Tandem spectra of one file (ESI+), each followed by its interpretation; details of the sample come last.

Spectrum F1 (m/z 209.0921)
very strong:
209.0921 [C10H13N2O3+ precursor]
medium:
70.0653 [C4H8N+ (loss of C6H5NO3)]	71.0493 [C4H7O+ (loss of C6H6N2O2)]	101.0599 [C5H9O2+ (loss of C5H4N2O)]	109.0763 [C6H9N2+ (loss of C4H4O3)]	123.0920 [C7H11N2+ (loss of C3H2O3)]	137.1076 [C8H13N2+ (loss of C2O3)]	139.0505 [C6H7N2O2+ (loss of C4H6O)]	181.0972	191.0815	191.1178
weak:
55.0543 [C4H7+ (loss of C6H6N2O3)]	94.0653 [C6H8N+ (loss of C4H5NO3)]	110.0717	121.0650 [C8H9O+ (loss of C2H4N2O2)]	125.0427	136.0758 [C8H10NO+ (loss of C2H3NO2)]	149.0711 [C8H9N2O+ (loss of C2H4O2)]	149.0962	163.0501	163.0761	163.0866 [C9H11N2O+ (loss of CH2O2)]	163.0950	164.1186	179.0816 [C9H11N2O2+ (loss of CH2O)]	186.0616	191.0706	192.0658 [C10H10NO3+ (loss of NH3)]
Identity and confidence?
Likely formula C10H12N2O3 ([M+H]+, ion C10H13N2O3+). Estimated probability 0.83. CE 30.

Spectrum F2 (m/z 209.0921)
very strong:
209.0921 [C10H13N2O3+ precursor]
medium:
70.0653 [C4H8N+ (loss of C6H5NO3)]	101.0600 [C5H9O2+ (loss of C5H4N2O)]	109.0763 [C6H9N2+ (loss of C4H4O3)]	110.0716	123.0920 [C7H11N2+ (loss of C3H2O3)]	137.1077 [C8H13N2+ (loss of C2O3)]	163.0867 [C9H11N2O+ (loss of CH2O2)]	181.0976 [C9H13N2O2+ (loss of CO)]	191.0815	191.1179
weak:
55.0543 [C4H7+ (loss of C6H6N2O3)]	59.0492 [C3H7O+ (loss of C7H6N2O2)]	71.0494 [C4H7O+ (loss of C6H6N2O2)]	84.0808 [C5H10N+ (loss of C5H3NO3)]	94.0652 [C6H8N+ (loss of C4H5NO3)]	121.0652 [C8H9O+ (loss of C2H4N2O2)]	139.0504 [C6H7N2O2+ (loss of C4H6O)]	149.0598 [C9H9O2+ (loss of CH4N2O)]	149.0710 [C8H9N2O+ (loss of C2H4O2)]	163.0756	163.0950	164.0707 [C9H10NO2+ (loss of CH3NO)]	164.1181	179.0815	186.0619	191.0706	192.0660 [C10H10NO3+ (loss of NH3)]
Best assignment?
Likely formula C10H12N2O3 ([M+H]+, ion C10H13N2O3+). Estimated probability 0.84. CE 30.

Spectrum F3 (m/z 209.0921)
very strong:
209.0923 [C10H13N2O3+ precursor]
medium:
70.0653 [C4H8N+ (loss of C6H5NO3)]	101.0599 [C5H9O2+ (loss of C5H4N2O)]	109.0764 [C6H9N2+ (loss of C4H4O3)]	123.0922 [C7H11N2+ (loss of C3H2O3)]	137.1078 [C8H13N2+ (loss of C2O3)]	139.0504 [C6H7N2O2+ (loss of C4H6O)]	181.0977 [C9H13N2O2+ (loss of CO)]	191.0816 [C10H11N2O2+ (loss of H2O)]	191.1180
weak:
55.0542 [C4H7+ (loss of C6H6N2O3)]	71.0494 [C4H7O+ (loss of C6H6N2O2)]	84.0810 [C5H10N+ (loss of C5H3NO3)]	87.0443 [C4H7O2+ (loss of C6H6N2O)]	94.0654 [C6H8N+ (loss of C4H5NO3)]	110.0715	121.0652 [C8H9O+ (loss of C2H4N2O2)]	136.0759 [C8H10NO+ (loss of C2H3NO2)]	149.0600 [C9H9O2+ (loss of CH4N2O)]	163.0764	163.0867 [C9H11N2O+ (loss of CH2O2)]	163.0950	164.0708 [C9H10NO2+ (loss of CH3NO)]	164.1183	179.0817 [C9H11N2O2+ (loss of CH2O)]	186.0619	191.0706	192.0655
Annotation?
Likely formula C10H12N2O3 ([M+H]+, ion C10H13N2O3+). Estimated probability 0.84. CE 30.

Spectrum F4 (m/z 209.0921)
very strong:
209.0923 [C10H13N2O3+ precursor]
strong:
191.0819 [C10H11N2O2+ (loss of H2O)]
medium:
70.0653 [C4H8N+ (loss of C6H5NO3)]	101.0600 [C5H9O2+ (loss of C5H4N2O)]	109.0763 [C6H9N2+ (loss of C4H4O3)]	110.0716	123.0920 [C7H11N2+ (loss of C3H2O3)]	137.1078 [C8H13N2+ (loss of C2O3)]	181.0976 [C9H13N2O2+ (loss of CO)]	191.1181
weak:
59.0492 [C3H7O+ (loss of C7H6N2O2)]	71.0493 [C4H7O+ (loss of C6H6N2O2)]	87.0441 [C4H7O2+ (loss of C6H6N2O)]	94.0652 [C6H8N+ (loss of C4H5NO3)]	121.0649 [C8H9O+ (loss of C2H4N2O2)]	125.0428	139.0506 [C6H7N2O2+ (loss of C4H6O)]	149.0599 [C9H9O2+ (loss of CH4N2O)]	149.0961	163.0760	163.0867 [C9H11N2O+ (loss of CH2O2)]	163.0950	164.1182	168.0508	179.0816 [C9H11N2O2+ (loss of CH2O)]	181.1337	186.0619	192.0661 [C10H10NO3+ (loss of NH3)]
Annotation?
Likely formula C10H12N2O3 ([M+H]+, ion C10H13N2O3+). Estimated probability 0.83. CE 30.

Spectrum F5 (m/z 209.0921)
very strong:
209.0924 [C10H13N2O3+ precursor]
strong:
191.0816
medium:
70.0654 [C4H8N+ (loss of C6H5NO3)]	101.0601 [C5H9O2+ (loss of C5H4N2O)]	109.0764 [C6H9N2+ (loss of C4H4O3)]	110.0716	123.0920 [C7H11N2+ (loss of C3H2O3)]	137.1078 [C8H13N2+ (loss of C2O3)]	139.0508 [C6H7N2O2+ (loss of C4H6O)]	163.0868 [C9H11N2O+ (loss of CH2O2)]	164.1186	181.0979 [C9H13N2O2+ (loss of CO)]	186.0620	191.1181
weak:
55.0543 [C4H7+ (loss of C6H6N2O3)]	59.0493 [C3H7O+ (loss of C7H6N2O2)]	71.0494 [C4H7O+ (loss of C6H6N2O2)]	87.0444 [C4H7O2+ (loss of C6H6N2O)]	94.0652 [C6H8N+ (loss of C4H5NO3)]	121.0649 [C8H9O+ (loss of C2H4N2O2)]	149.0600 [C9H9O2+ (loss of CH4N2O)]	149.0710 [C8H9N2O+ (loss of C2H4O2)]	163.0762	163.0952	168.0506	179.0817 [C9H11N2O2+ (loss of CH2O)]	191.0707	192.0654
What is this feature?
Likely formula C10H12N2O3 ([M+H]+, ion C10H13N2O3+). Estimated probability 0.84. CE 30.

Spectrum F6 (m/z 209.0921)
very strong:
209.0923 [C10H13N2O3+ precursor]
strong:
191.0818 [C10H11N2O2+ (loss of H2O)]
medium:
70.0654 [C4H8N+ (loss of C6H5NO3)]	101.0599 [C5H9O2+ (loss of C5H4N2O)]	109.0764 [C6H9N2+ (loss of C4H4O3)]	110.0716	123.0920 [C7H11N2+ (loss of C3H2O3)]	137.1077 [C8H13N2+ (loss of C2O3)]	164.1186	181.0976 [C9H13N2O2+ (loss of CO)]	186.0617	191.1181
weak:
55.0543 [C4H7+ (loss of C6H6N2O3)]	71.0492 [C4H7O+ (loss of C6H6N2O2)]	84.0808 [C5H10N+ (loss of C5H3NO3)]	87.0442 [C4H7O2+ (loss of C6H6N2O)]	94.0652 [C6H8N+ (loss of C4H5NO3)]	121.0649 [C8H9O+ (loss of C2H4N2O2)]	124.0394 [C6H6NO2+ (loss of C4H7NO)]	135.0805 [C9H11O+ (loss of CH2N2O2)]	139.0504 [C6H7N2O2+ (loss of C4H6O)]	149.0596 [C9H9O2+ (loss of CH4N2O)]	163.0763	163.0866 [C9H11N2O+ (loss of CH2O2)]	163.0951	168.0512	191.1067	192.0655
Annotation?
Likely formula C10H12N2O3 ([M+H]+, ion C10H13N2O3+). Estimated probability 0.84. CE 30.

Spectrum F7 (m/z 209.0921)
very strong:
209.0922 [C10H13N2O3+ precursor]
strong:
191.0818 [C10H11N2O2+ (loss of H2O)]
medium:
70.0654 [C4H8N+ (loss of C6H5NO3)]	101.0600 [C5H9O2+ (loss of C5H4N2O)]	109.0763 [C6H9N2+ (loss of C4H4O3)]	110.0716	123.0920 [C7H11N2+ (loss of C3H2O3)]	137.1077 [C8H13N2+ (loss of C2O3)]	164.1190	181.0974 [C9H13N2O2+ (loss of CO)]	186.0617	191.1181
weak:
59.0492 [C3H7O+ (loss of C7H6N2O2)]	71.0494 [C4H7O+ (loss of C6H6N2O2)]	84.0808 [C5H10N+ (loss of C5H3NO3)]	87.0441 [C4H7O2+ (loss of C6H6N2O)]	94.0652 [C6H8N+ (loss of C4H5NO3)]	121.0650 [C8H9O+ (loss of C2H4N2O2)]	125.0429	139.0507 [C6H7N2O2+ (loss of C4H6O)]	149.0599 [C9H9O2+ (loss of CH4N2O)]	149.0708 [C8H9N2O+ (loss of C2H4O2)]	163.0755	163.0866 [C9H11N2O+ (loss of CH2O2)]	163.0949	168.0513	179.0815	192.0656
What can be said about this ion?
Likely formula C10H12N2O3 ([M+H]+, ion C10H13N2O3+). Estimated probability 0.84. CE 30.

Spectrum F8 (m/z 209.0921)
very strong:
209.0923 [C10H13N2O3+ precursor]
strong:
191.0818 [C10H11N2O2+ (loss of H2O)]
medium:
70.0654 [C4H8N+ (loss of C6H5NO3)]	101.0601 [C5H9O2+ (loss of C5H4N2O)]	109.0762 [C6H9N2+ (loss of C4H4O3)]	110.0717	123.0920 [C7H11N2+ (loss of C3H2O3)]	137.1078 [C8H13N2+ (loss of C2O3)]	163.0883 [C9H11N2O+ (loss of CH2O2)]	163.0937	164.1182	168.0513	181.0977 [C9H13N2O2+ (loss of CO)]	186.0620	191.1181
weak:
59.0492 [C3H7O+ (loss of C7H6N2O2)]	71.0493 [C4H7O+ (loss of C6H6N2O2)]	84.0811 [C5H10N+ (loss of C5H3NO3)]	87.0443 [C4H7O2+ (loss of C6H6N2O)]	121.0652 [C8H9O+ (loss of C2H4N2O2)]	135.0807 [C9H11O+ (loss of CH2N2O2)]	139.0504 [C6H7N2O2+ (loss of C4H6O)]	149.0598 [C9H9O2+ (loss of CH4N2O)]	163.0761	164.0708 [C9H10NO2+ (loss of CH3NO)]	179.0816 [C9H11N2O2+ (loss of CH2O)]	191.0708	191.1073
Annotation?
Likely formula C10H12N2O3 ([M+H]+, ion C10H13N2O3+). Estimated probability 0.83. CE 30.

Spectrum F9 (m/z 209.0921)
very strong:
209.0922 [C10H13N2O3+ precursor]
strong:
191.0818 [C10H11N2O2+ (loss of H2O)]
medium:
70.0654 [C4H8N+ (loss of C6H5NO3)]	87.0444 [C4H7O2+ (loss of C6H6N2O)]	101.0600 [C5H9O2+ (loss of C5H4N2O)]	109.0764 [C6H9N2+ (loss of C4H4O3)]	110.0716	123.0920 [C7H11N2+ (loss of C3H2O3)]	137.1078 [C8H13N2+ (loss of C2O3)]	163.0867 [C9H11N2O+ (loss of CH2O2)]	164.1190	181.0977 [C9H13N2O2+ (loss of CO)]	186.0617	191.1180
weak:
55.0543 [C4H7+ (loss of C6H6N2O3)]	59.0492 [C3H7O+ (loss of C7H6N2O2)]	71.0492 [C4H7O+ (loss of C6H6N2O2)]	94.0652 [C6H8N+ (loss of C4H5NO3)]	121.0652 [C8H9O+ (loss of C2H4N2O2)]	125.0427	139.0501 [C6H7N2O2+ (loss of C4H6O)]	149.0596 [C9H9O2+ (loss of CH4N2O)]	163.0388	163.0755	163.0950	168.0505	179.0818 [C9H11N2O2+ (loss of CH2O)]	191.0706
What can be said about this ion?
Likely formula C10H12N2O3 ([M+H]+, ion C10H13N2O3+). Estimated probability 0.83. CE 30.

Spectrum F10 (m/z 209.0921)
very strong:
209.0922 [C10H13N2O3+ precursor]
strong:
191.0819 [C10H11N2O2+ (loss of H2O)]
medium:
70.0654 [C4H8N+ (loss of C6H5NO3)]	87.0443 [C4H7O2+ (loss of C6H6N2O)]	101.0600 [C5H9O2+ (loss of C5H4N2O)]	109.0763 [C6H9N2+ (loss of C4H4O3)]	110.0715	121.0653 [C8H9O+ (loss of C2H4N2O2)]	123.0921 [C7H11N2+ (loss of C3H2O3)]	137.1077 [C8H13N2+ (loss of C2O3)]	164.1187	181.0977 [C9H13N2O2+ (loss of CO)]	186.0617	191.1181
weak:
55.0543 [C4H7+ (loss of C6H6N2O3)]	71.0493 [C4H7O+ (loss of C6H6N2O2)]	84.0811 [C5H10N+ (loss of C5H3NO3)]	135.0805 [C9H11O+ (loss of CH2N2O2)]	139.0508 [C6H7N2O2+ (loss of C4H6O)]	149.0596 [C9H9O2+ (loss of CH4N2O)]	149.0712 [C8H9N2O+ (loss of C2H4O2)]	149.0961	163.0768	163.0865	163.0950	168.0516	179.0816 [C9H11N2O2+ (loss of CH2O)]	192.0657 [C10H10NO3+ (loss of NH3)]
Identity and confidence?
Likely formula C10H12N2O3 ([M+H]+, ion C10H13N2O3+). Estimated probability 0.83. CE 30.

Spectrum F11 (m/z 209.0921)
very strong:
209.0923 [C10H13N2O3+ precursor]
strong:
191.0817 [C10H11N2O2+ (loss of H2O)]
medium:
70.0654 [C4H8N+ (loss of C6H5NO3)]	87.0442 [C4H7O2+ (loss of C6H6N2O)]	101.0600 [C5H9O2+ (loss of C5H4N2O)]	109.0764 [C6H9N2+ (loss of C4H4O3)]	110.0717	123.0921 [C7H11N2+ (loss of C3H2O3)]	137.1078 [C8H13N2+ (loss of C2O3)]	163.0867 [C9H11N2O+ (loss of CH2O2)]	164.1185	181.0977 [C9H13N2O2+ (loss of CO)]	186.0617	191.1181
weak:
59.0493 [C3H7O+ (loss of C7H6N2O2)]	84.0808 [C5H10N+ (loss of C5H3NO3)]	121.0651 [C8H9O+ (loss of C2H4N2O2)]	125.0429	139.0502 [C6H7N2O2+ (loss of C4H6O)]	149.0599 [C9H9O2+ (loss of CH4N2O)]	149.0711 [C8H9N2O+ (loss of C2H4O2)]	163.0499	163.0757	163.0950	168.0516	179.0818 [C9H11N2O2+ (loss of CH2O)]	181.1337	191.0707
Best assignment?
Likely formula C10H12N2O3 ([M+H]+, ion C10H13N2O3+). Estimated probability 0.83. CE 30.

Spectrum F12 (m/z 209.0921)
very strong:
209.0924 [C10H13N2O3+ precursor]
strong:
191.0819 [C10H11N2O2+ (loss of H2O)]
medium:
70.0653 [C4H8N+ (loss of C6H5NO3)]	87.0444 [C4H7O2+ (loss of C6H6N2O)]	109.0764 [C6H9N2+ (loss of C4H4O3)]	110.0715	123.0921 [C7H11N2+ (loss of C3H2O3)]	137.1077 [C8H13N2+ (loss of C2O3)]	163.0868 [C9H11N2O+ (loss of CH2O2)]	164.1187	168.0512	181.0978 [C9H13N2O2+ (loss of CO)]	186.0619	191.1181
weak:
55.0544 [C4H7+ (loss of C6H6N2O3)]	71.0493 [C4H7O+ (loss of C6H6N2O2)]	84.0809 [C5H10N+ (loss of C5H3NO3)]	101.0602 [C5H9O2+ (loss of C5H4N2O)]	121.0649 [C8H9O+ (loss of C2H4N2O2)]	139.0504 [C6H7N2O2+ (loss of C4H6O)]	149.0599 [C9H9O2+ (loss of CH4N2O)]	149.0712 [C8H9N2O+ (loss of C2H4O2)]	163.0757	163.0951	163.1233	179.0822 [C9H11N2O2+ (loss of CH2O)]	191.1066	192.0655
Identity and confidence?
Likely formula C10H12N2O3 ([M+H]+, ion C10H13N2O3+). Estimated probability 0.83. CE 30.

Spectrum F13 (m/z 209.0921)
very strong:
209.0923 [C10H13N2O3+ precursor]
strong:
123.0921 [C7H11N2+ (loss of C3H2O3)]	191.0818 [C10H11N2O2+ (loss of H2O)]
medium:
70.0654 [C4H8N+ (loss of C6H5NO3)]	87.0443 [C4H7O2+ (loss of C6H6N2O)]	109.0763 [C6H9N2+ (loss of C4H4O3)]	110.0715	137.1076 [C8H13N2+ (loss of C2O3)]	163.0866 [C9H11N2O+ (loss of CH2O2)]	164.1187	181.0977 [C9H13N2O2+ (loss of CO)]	186.0616	191.1181
weak:
55.0543 [C4H7+ (loss of C6H6N2O3)]	59.0492 [C3H7O+ (loss of C7H6N2O2)]	71.0493 [C4H7O+ (loss of C6H6N2O2)]	84.0809 [C5H10N+ (loss of C5H3NO3)]	101.0602 [C5H9O2+ (loss of C5H4N2O)]	121.0653 [C8H9O+ (loss of C2H4N2O2)]	139.0503 [C6H7N2O2+ (loss of C4H6O)]	149.0596 [C9H9O2+ (loss of CH4N2O)]	149.0713 [C8H9N2O+ (loss of C2H4O2)]	163.0757	163.0949	164.0707 [C9H10NO2+ (loss of CH3NO)]	168.0508	179.0818 [C9H11N2O2+ (loss of CH2O)]	192.0655
What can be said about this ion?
Likely formula C10H12N2O3 ([M+H]+, ion C10H13N2O3+). Estimated probability 0.82. CE 30.

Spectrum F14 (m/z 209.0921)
very strong:
209.0923 [C10H13N2O3+ precursor]
strong:
87.0442 [C4H7O2+ (loss of C6H6N2O)]	123.0920 [C7H11N2+ (loss of C3H2O3)]	191.0818 [C10H11N2O2+ (loss of H2O)]
medium:
70.0653 [C4H8N+ (loss of C6H5NO3)]	109.0762 [C6H9N2+ (loss of C4H4O3)]	110.0715	137.1077 [C8H13N2+ (loss of C2O3)]	139.0506 [C6H7N2O2+ (loss of C4H6O)]	163.0868 [C9H11N2O+ (loss of CH2O2)]	164.1188	168.0510	181.0973 [C9H13N2O2+ (loss of CO)]	186.0618	191.1180
weak:
59.0493 [C3H7O+ (loss of C7H6N2O2)]	71.0494 [C4H7O+ (loss of C6H6N2O2)]	84.0807 [C5H10N+ (loss of C5H3NO3)]	101.0600 [C5H9O2+ (loss of C5H4N2O)]	121.0650 [C8H9O+ (loss of C2H4N2O2)]	149.0598 [C9H9O2+ (loss of CH4N2O)]	149.0711 [C8H9N2O+ (loss of C2H4O2)]	163.0759	163.0949	179.0816 [C9H11N2O2+ (loss of CH2O)]	181.1336	192.0656	192.1134
Annotation?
Likely formula C10H12N2O3 ([M+H]+, ion C10H13N2O3+). Estimated probability 0.82. CE 30.

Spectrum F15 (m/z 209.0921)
very strong:
209.0924 [C10H13N2O3+ precursor]
strong:
87.0443 [C4H7O2+ (loss of C6H6N2O)]	123.0920 [C7H11N2+ (loss of C3H2O3)]	191.0819 [C10H11N2O2+ (loss of H2O)]
medium:
70.0653 [C4H8N+ (loss of C6H5NO3)]	101.0600 [C5H9O2+ (loss of C5H4N2O)]	109.0763 [C6H9N2+ (loss of C4H4O3)]	110.0716	137.1078 [C8H13N2+ (loss of C2O3)]	164.1186	179.0821 [C9H11N2O2+ (loss of CH2O)]	181.0976 [C9H13N2O2+ (loss of CO)]	186.0619	191.1181
weak:
55.0543 [C4H7+ (loss of C6H6N2O3)]	59.0492 [C3H7O+ (loss of C7H6N2O2)]	84.0809 [C5H10N+ (loss of C5H3NO3)]	95.0492 [C6H7O+ (loss of C4H6N2O2)]	121.0649 [C8H9O+ (loss of C2H4N2O2)]	139.0502 [C6H7N2O2+ (loss of C4H6O)]	149.0597 [C9H9O2+ (loss of CH4N2O)]	149.0712 [C8H9N2O+ (loss of C2H4O2)]	163.0761	163.0868 [C9H11N2O+ (loss of CH2O2)]	163.0951	164.0706 [C9H10NO2+ (loss of CH3NO)]	168.0514	192.0658 [C10H10NO3+ (loss of NH3)]
Best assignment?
Likely formula C10H12N2O3 ([M+H]+, ion C10H13N2O3+). Estimated probability 0.83. CE 30.

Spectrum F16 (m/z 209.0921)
very strong:
209.0925 [C10H13N2O3+ precursor]
strong:
87.0443 [C4H7O2+ (loss of C6H6N2O)]	123.0920 [C7H11N2+ (loss of C3H2O3)]	191.0820 [C10H11N2O2+ (loss of H2O)]
medium:
70.0654 [C4H8N+ (loss of C6H5NO3)]	109.0764 [C6H9N2+ (loss of C4H4O3)]	110.0715	137.1077 [C8H13N2+ (loss of C2O3)]	163.0951	164.1187	181.0978 [C9H13N2O2+ (loss of CO)]	186.0618	191.1182
weak:
59.0492 [C3H7O+ (loss of C7H6N2O2)]	71.0493 [C4H7O+ (loss of C6H6N2O2)]	101.0599 [C5H9O2+ (loss of C5H4N2O)]	121.0650 [C8H9O+ (loss of C2H4N2O2)]	135.0806 [C9H11O+ (loss of CH2N2O2)]	139.0504 [C6H7N2O2+ (loss of C4H6O)]	149.0601 [C9H9O2+ (loss of CH4N2O)]	149.0713 [C8H9N2O+ (loss of C2H4O2)]	152.0706 [C8H10NO2+ (loss of C2H3NO)]	163.0760	163.0868 [C9H11N2O+ (loss of CH2O2)]	164.0709 [C9H10NO2+ (loss of CH3NO)]	168.0508	179.0815 [C9H11N2O2+ (loss of CH2O)]	192.0656
Which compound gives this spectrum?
Likely formula C10H12N2O3 ([M+H]+, ion C10H13N2O3+). Estimated probability 0.83. CE 30.

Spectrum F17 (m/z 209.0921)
very strong:
209.0924 [C10H13N2O3+ precursor]
strong:
87.0443 [C4H7O2+ (loss of C6H6N2O)]	123.0920 [C7H11N2+ (loss of C3H2O3)]	191.0820 [C10H11N2O2+ (loss of H2O)]
medium:
70.0654 [C4H8N+ (loss of C6H5NO3)]	109.0763 [C6H9N2+ (loss of C4H4O3)]	110.0716	137.1077 [C8H13N2+ (loss of C2O3)]	163.0868 [C9H11N2O+ (loss of CH2O2)]	164.1188	179.0823 [C9H11N2O2+ (loss of CH2O)]	181.0978 [C9H13N2O2+ (loss of CO)]	186.0618
weak:
55.0543 [C4H7+ (loss of C6H6N2O3)]	71.0494 [C4H7O+ (loss of C6H6N2O2)]	84.0808 [C5H10N+ (loss of C5H3NO3)]	101.0601 [C5H9O2+ (loss of C5H4N2O)]	121.0650 [C8H9O+ (loss of C2H4N2O2)]	125.0710 [C6H9N2O+ (loss of C4H4O2)]	139.0505 [C6H7N2O2+ (loss of C4H6O)]	149.0599 [C9H9O2+ (loss of CH4N2O)]	149.0710 [C8H9N2O+ (loss of C2H4O2)]	163.0758	168.0507	177.0545	181.1344	191.0711	191.1181
What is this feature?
Likely formula C10H12N2O3 ([M+H]+, ion C10H13N2O3+). Estimated probability 0.83. CE 30.

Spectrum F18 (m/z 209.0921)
very strong:
123.0921 [C7H11N2+ (loss of C3H2O3)]	209.0924 [C10H13N2O3+ precursor]
strong:
87.0443 [C4H7O2+ (loss of C6H6N2O)]	191.0819 [C10H11N2O2+ (loss of H2O)]
medium:
70.0654 [C4H8N+ (loss of C6H5NO3)]	109.0764 [C6H9N2+ (loss of C4H4O3)]	110.0716	164.1188	179.0820 [C9H11N2O2+ (loss of CH2O)]	181.0977 [C9H13N2O2+ (loss of CO)]	186.0617
weak:
59.0492 [C3H7O+ (loss of C7H6N2O2)]	71.0493 [C4H7O+ (loss of C6H6N2O2)]	84.0809 [C5H10N+ (loss of C5H3NO3)]	93.0701 [C7H9+ (loss of C3H4N2O3)]	101.0600 [C5H9O2+ (loss of C5H4N2O)]	114.0914	121.0651 [C8H9O+ (loss of C2H4N2O2)]	137.1076 [C8H13N2+ (loss of C2O3)]	139.0506 [C6H7N2O2+ (loss of C4H6O)]	149.0597 [C9H9O2+ (loss of CH4N2O)]	163.0758	163.0868 [C9H11N2O+ (loss of CH2O2)]	163.0952	164.0709 [C9H10NO2+ (loss of CH3NO)]	168.0509	191.1183	192.0656 [C10H10NO3+ (loss of NH3)]
Best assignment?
Likely formula C10H12N2O3 ([M+H]+, ion C10H13N2O3+). Estimated probability 0.83. CE 30.

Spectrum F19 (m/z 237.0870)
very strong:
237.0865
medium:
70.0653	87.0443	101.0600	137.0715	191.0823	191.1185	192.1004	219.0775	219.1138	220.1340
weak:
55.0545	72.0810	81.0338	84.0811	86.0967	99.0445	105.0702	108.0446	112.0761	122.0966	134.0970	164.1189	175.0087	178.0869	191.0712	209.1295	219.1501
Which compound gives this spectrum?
Losses from the precursor: H2O to 219.0775, CH2O2 to 191.0823, C5H7NO3 to 108.0446. Low-mass fragments fit 137.0715 C7H9N2O+, 134.0970 C9H12N+, 112.0761 C6H10NO+, 108.0446 C6H6NO+, 105.0702 C8H9+, 101.0600 C5H9O2+, 99.0445 C5H7O2+, 87.0443 C4H7O2+, 84.0811 C5H10N+, 81.0338 C5H5O+, 72.0810 C4H10N+, 70.0653 C4H8N+, 55.0545 C4H7+. Commonly read as 84.0811 (lysine or pipecolate immonium), 70.0653 (proline immonium), though other structures fit. No formula scored well. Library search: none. CE 30.

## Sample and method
Mass spectrometer: Thermo Orbitrap Exploris 480
Preparation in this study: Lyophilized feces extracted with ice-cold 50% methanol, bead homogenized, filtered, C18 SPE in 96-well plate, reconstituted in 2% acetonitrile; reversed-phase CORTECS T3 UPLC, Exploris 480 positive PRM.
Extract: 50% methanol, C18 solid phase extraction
Clinical group: ME/CFS patient
Material: feces
Sample: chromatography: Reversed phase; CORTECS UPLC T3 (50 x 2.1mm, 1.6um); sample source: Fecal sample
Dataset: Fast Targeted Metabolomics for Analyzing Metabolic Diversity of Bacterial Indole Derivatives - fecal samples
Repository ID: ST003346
